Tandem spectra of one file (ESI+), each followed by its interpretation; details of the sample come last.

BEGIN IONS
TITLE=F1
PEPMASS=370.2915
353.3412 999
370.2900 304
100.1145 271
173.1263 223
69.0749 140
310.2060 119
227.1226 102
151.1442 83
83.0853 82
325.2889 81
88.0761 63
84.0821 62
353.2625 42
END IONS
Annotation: Low-mass fragments fit 88.0761 C4H10NO+, 83.0853 C6H11+. tR 2.8 min.

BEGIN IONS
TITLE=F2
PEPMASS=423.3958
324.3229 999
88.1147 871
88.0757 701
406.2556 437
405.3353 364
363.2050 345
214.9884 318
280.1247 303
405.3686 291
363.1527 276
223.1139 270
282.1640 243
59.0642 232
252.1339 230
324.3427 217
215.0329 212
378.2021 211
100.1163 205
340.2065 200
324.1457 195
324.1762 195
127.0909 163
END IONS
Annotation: Low-mass fragments fit 88.0757 C4H10NO+. tR 3.8 min.

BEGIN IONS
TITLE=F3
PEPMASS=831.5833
831.5917 999 precursor
184.0741 115 C5H15NO4P+
467.3614 57 C23H52N2O5P+
528.3442 56 C28H51NO6P+
773.6135 53
772.5504 48 C42H79NO9P+ loss of C2H5NO
506.3570 45
591.5258 37
648.5564 36 C40H74NO5+ loss of C4H10NO5P
744.5826 35
689.4610 22 C36H68NO9P+•
279.0924 21
629.5469 17
786.5950 17
771.4904 16
648.5329 15
603.5403 15
813.6769 15
732.5966 14
280.0936 13 C10H19NO6P+
185.0775 12
773.6530 11
END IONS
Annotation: Tentatively the lipid PC 36:4;O2 (C44H80NO10P, [M+NH4]+). tR 7.1 min.

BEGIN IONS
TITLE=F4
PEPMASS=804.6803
184.0733 999 C5H15NO4P+
746.6046 363 C42H85NO7P+ loss of C4H10
621.4821 211 C34H70O7P+ loss of C12H25N
745.4777 193
387.2874 162 C25H39O3+
185.0771 118
663.5671 107 C38H80O6P+ loss of C8H15NO
795.6263 87
418.3096 84
748.5353 70
746.5704 57
361.2760 50
146.9829 48
413.3081 47
786.6724 46 C46H93NO6P+ loss of H2O
END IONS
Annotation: Ion C46H95NO7P+, likely [M+H]+ of C46H94NO7P; structure open. Class: Glycerophospholipids. tR 7.5 min.

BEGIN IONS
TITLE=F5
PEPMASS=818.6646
818.6611 999 precursor
760.5812 248 C42H83NO8P+ loss of C4H10
184.0736 113 C5H15NO4P+
801.6841 57
813.6746 44
759.5249 21
633.5649 21
812.6766 20
652.5938 20
185.0773 18
759.5490 17
100.1118 11 C6H14N+
END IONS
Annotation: Tentatively the lipid PC 38:0 (C46H92NO8P, [M+H]+). tR 8.0 min.

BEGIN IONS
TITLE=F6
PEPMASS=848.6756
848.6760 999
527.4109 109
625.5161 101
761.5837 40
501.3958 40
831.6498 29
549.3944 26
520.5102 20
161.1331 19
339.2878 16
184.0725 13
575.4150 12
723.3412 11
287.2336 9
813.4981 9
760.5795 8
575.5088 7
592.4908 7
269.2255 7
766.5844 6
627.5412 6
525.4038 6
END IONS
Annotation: Precursor loses NH3 to 831.6498. Low-mass fragments fit 161.1331 C12H17+. tR 9.3 min.

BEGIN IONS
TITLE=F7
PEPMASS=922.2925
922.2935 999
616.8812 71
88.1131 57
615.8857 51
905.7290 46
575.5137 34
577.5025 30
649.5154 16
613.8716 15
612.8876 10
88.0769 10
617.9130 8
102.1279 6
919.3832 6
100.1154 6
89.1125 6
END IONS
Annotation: Low-mass fragments fit 102.1279 C6H16N+, 88.1131 C5H14N+. tR 10.4 min.

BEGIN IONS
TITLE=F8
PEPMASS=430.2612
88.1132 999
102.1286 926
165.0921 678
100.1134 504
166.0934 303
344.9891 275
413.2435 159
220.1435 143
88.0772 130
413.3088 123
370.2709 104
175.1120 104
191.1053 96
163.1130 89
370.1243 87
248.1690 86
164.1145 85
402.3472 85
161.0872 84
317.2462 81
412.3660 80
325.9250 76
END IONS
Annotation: Low-mass fragments fit 165.0921 C10H13O2+, 102.1286 C6H16N+, 88.1132 C5H14N+. tR 11.5 min.

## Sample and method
Organism: Homo sapiens
Treatment: rest
Clinical group: healthy control
Material: plasma
Method: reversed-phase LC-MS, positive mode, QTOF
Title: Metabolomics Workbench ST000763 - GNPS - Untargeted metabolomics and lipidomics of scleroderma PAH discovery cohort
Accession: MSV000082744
